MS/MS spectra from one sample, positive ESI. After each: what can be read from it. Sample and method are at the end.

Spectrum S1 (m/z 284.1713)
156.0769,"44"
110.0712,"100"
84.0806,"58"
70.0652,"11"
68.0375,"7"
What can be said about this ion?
Likely lysylhistidine, NCCCCC(N)C(=O)NC(Cc1cnc[nH]1)C(=O)O or a close isomer (C12H21N5O3, [M+H]+). (p = 0.71). RT = 902 s Energy setting: 50.
Peak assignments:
- 70.0652: C4H8N+
- 84.0806: C5H10N+
- 110.0712: C5H8N3+
- 156.0769: C6H10N3O2+
Ranked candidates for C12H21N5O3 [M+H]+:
- lysylhistidine, NCCCCC(N)C(=O)NC(Cc1cnc[nH]1)C(=O)O 71%
- none of these 29%

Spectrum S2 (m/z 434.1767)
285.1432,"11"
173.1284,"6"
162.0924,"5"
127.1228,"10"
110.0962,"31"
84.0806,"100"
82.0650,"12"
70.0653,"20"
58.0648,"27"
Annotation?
Low-mass fragments fit 173.1284 C8H17N2O2+, 127.1228 C7H15N2+, 110.0962 C7H12N+, 84.0806 C5H10N+, 82.0650 C5H8N+, 70.0653 C4H8N+, 58.0648 C3H8N+. Commonly read as 84.0806 (lysine or pipecolate immonium), 70.0653 (proline immonium), though other structures fit. No confident formula. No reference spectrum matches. RT = 903 s Energy setting: 50.

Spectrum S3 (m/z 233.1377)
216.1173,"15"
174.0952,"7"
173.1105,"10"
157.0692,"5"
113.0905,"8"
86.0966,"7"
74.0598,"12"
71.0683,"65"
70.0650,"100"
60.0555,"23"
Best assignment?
Low-mass fragments fit 86.0966 C5H12N+, 74.0598 C3H8NO+, 70.0650 C4H8N+. Commonly read as 70.0650 (proline immonium), though other structures fit. No confident formula. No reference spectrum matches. The spectrum may be mixed. RT = 903 s Energy setting: 50.

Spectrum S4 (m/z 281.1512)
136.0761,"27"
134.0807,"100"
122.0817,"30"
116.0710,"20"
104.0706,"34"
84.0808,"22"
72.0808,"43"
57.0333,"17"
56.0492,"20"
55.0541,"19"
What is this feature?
Low-mass fragments fit 134.0807 C5H12NO3+, 104.0706 C4H10NO2+, 84.0808 C5H10N+, 72.0808 C4H10N+, 57.0333 C3H5O+, 56.0492 C3H6N+, 55.0541 C4H7+. Commonly read as 84.0808 (lysine or pipecolate immonium), though other structures fit. No confident formula. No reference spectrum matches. RT = 904 s Energy setting: 50.

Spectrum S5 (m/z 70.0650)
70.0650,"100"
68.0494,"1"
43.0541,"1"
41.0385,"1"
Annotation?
Composition C4H8N+; not identified further. (p = 0.99). RT = 905 s Energy setting: 50.
Peak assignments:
- 41.0385: C3H5+ (loss of CH3N)
- 43.0541: C3H7+ (loss of HCN)
- 70.0650: precursor

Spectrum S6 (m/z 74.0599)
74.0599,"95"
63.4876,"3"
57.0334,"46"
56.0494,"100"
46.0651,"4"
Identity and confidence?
Ion C3H8NO+, likely [M+H]+ of C3H7NO; structure open. (p = 0.89). RT = 905 s Energy setting: 50.
Peak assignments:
- 46.0651: C2H8N+ (loss of CO)
- 56.0494: C3H6N+ (loss of H2O)
- 57.0334: C3H5O+ (loss of NH3)
- 74.0599: precursor
Ranked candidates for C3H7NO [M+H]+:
- Aminoacetone, CC(=O)CN 39%
- Propanamide, CCC(N)=O 9%
- 2-aminoprop-2-en-1-ol, C=C(N)CO 3%
- none of these 49%

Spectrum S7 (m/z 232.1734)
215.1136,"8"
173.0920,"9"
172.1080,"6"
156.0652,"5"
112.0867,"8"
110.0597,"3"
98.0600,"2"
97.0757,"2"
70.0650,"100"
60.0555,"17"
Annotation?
Ion C11H23N2O3+, likely [M+H]+ of C11H22N2O3; structure open. Class: Carboxylic acids and derivatives. The selected precursor is its M+1 isotope peak. (p = 0.81) The spectrum may be mixed. RT = 905 s Energy setting: 50.

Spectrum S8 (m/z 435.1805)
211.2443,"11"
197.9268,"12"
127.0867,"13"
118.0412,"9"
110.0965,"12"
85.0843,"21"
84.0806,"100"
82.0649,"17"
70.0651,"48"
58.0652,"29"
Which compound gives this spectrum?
Low-mass fragments fit 127.0867 C6H11N2O+, 110.0965 C7H12N+, 84.0806 C5H10N+, 82.0649 C5H8N+, 70.0651 C4H8N+, 58.0652 C3H8N+. Commonly read as 84.0806 (lysine or pipecolate immonium), 70.0651 (proline immonium), though other structures fit. Candidate ion formulas, none certain: C27H23N4O2+ 0.13. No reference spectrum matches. RT = 905 s Energy setting: 50.

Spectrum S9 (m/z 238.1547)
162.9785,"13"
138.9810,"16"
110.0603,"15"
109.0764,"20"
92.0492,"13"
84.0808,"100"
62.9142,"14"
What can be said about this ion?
Ion C12H20N3O2+, likely [M+H]+ of C12H19N3O2; structure open. (p = 0.82). RT = 905 s Energy setting: 50.
Peak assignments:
- 84.0808: C5H10N+
- 92.0492: C6H6N+
- 109.0764: C6H9N2+
- 110.0603: C6H8NO+

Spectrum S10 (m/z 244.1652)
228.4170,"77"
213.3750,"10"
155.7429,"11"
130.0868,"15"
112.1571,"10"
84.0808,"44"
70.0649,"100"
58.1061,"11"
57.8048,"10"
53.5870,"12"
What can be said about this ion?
Ion C11H22N3O3+, likely [M+H]+ of C11H21N3O3; structure open. Class: Carboxylic acids and derivatives. (p = 0.99). RT = 906 s Energy setting: 50.
Peak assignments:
- 70.0649: C4H8N+
- 84.0808: C5H10N+
- 130.0868: C6H12NO2+
Ranked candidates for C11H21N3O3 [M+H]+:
- prolyllysine, NCCCCC(NC(=O)C1CCCN1)C(=O)O 15%
- N6-Prolyl-Lysine, NC(CCCCNC(=O)C1CCCN1)C(=O)O 5%
- none of these 80%

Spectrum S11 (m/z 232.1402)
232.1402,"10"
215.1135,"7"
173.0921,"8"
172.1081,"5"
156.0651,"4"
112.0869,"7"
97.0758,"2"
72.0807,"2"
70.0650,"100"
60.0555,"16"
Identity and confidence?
[M+H]+ of C8H17N5O3; a weak lead is Arginylglycine, N=C(N)NCCCC(N)C(=O)NCC(=O)O or something close to it. (p = 0.64). RT = 906 s Energy setting: 50.
Peak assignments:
- 70.0650: C4H8N+
- 112.0869: C5H10N3+
- 172.1081: C7H14N3O2+ (loss of CH4N2O)
- 173.0921: C7H13N2O3+ (loss of CH5N3)
- 215.1135: C8H15N4O3+ (loss of NH3)
- 232.1402: precursor
Ranked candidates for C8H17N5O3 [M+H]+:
- Arginylglycine, N=C(N)NCCCC(N)C(=O)NCC(=O)O 64%
- none of these 36%

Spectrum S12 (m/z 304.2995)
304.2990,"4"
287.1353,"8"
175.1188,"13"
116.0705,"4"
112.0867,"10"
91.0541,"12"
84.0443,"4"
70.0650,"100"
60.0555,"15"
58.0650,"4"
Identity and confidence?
[M]+ of C21H38N; a weak lead is Benzododecinium, CCCCCCCCCCCC[N+](C)(C)Cc1ccccc1 or something close to it. (p = 0.68) The spectrum may be mixed. RT = 907 s Energy setting: 50.
Peak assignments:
- 58.0650: C3H8N+
- 70.0650: C4H8N+
- 91.0541: C7H7+
- 304.2990: precursor
Ranked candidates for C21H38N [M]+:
- Benzododecinium, CCCCCCCCCCCC[N+](C)(C)Cc1ccccc1 68%
- none of these 32%

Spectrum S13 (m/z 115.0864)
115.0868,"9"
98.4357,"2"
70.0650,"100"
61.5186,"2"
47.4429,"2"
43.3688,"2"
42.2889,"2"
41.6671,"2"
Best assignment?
Ion C5H11N2O+, likely [M+H]+ of C5H10N2O; structure open. A better scan would help confirm this. (p = 0.78). RT = 907 s Energy setting: 50.
Peak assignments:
- 70.0650: C4H8N+ (loss of CH3NO)
- 115.0868: precursor
Ranked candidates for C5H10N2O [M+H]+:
- prolinamide, NC(=O)C1CCCN1 29%
- 3-aminopiperidin-2-one, NC1CCCNC1=O 3%
- none of these 68%

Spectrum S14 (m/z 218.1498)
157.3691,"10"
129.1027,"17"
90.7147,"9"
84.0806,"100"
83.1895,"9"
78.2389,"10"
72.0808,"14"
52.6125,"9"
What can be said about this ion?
Composition C9H20N3O3+; not identified further. (p = 0.99). RT = 907 s Energy setting: 50.
Peak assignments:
- 72.0808: C4H10N+
- 84.0806: C5H10N+
- 129.1027: C6H13N2O+ (loss of C3H7NO2)

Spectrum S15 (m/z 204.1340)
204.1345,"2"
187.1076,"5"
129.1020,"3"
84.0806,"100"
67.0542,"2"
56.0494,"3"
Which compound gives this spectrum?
[M+H]+ of C8H17N3O3; a weak lead is lysylglycine, NCCCCC(N)C(=O)NCC(=O)O or something close to it. (p = 0.67). RT = 907 s Energy setting: 50.
Peak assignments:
- 84.0806: C5H10N+
- 187.1076: C8H15N2O3+ (loss of NH3)
- 204.1345: precursor
Ranked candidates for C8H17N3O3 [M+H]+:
- lysylglycine, NCCCCC(N)C(=O)NCC(=O)O 67%
- none of these 33%

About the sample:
Source: Escherichia coli
Instrument: Thermo Orbitrap Exploris 240
Run details: material: culture supernatant; time: 2 h; dose: 4x MIC; strain: clinical isolate
Project: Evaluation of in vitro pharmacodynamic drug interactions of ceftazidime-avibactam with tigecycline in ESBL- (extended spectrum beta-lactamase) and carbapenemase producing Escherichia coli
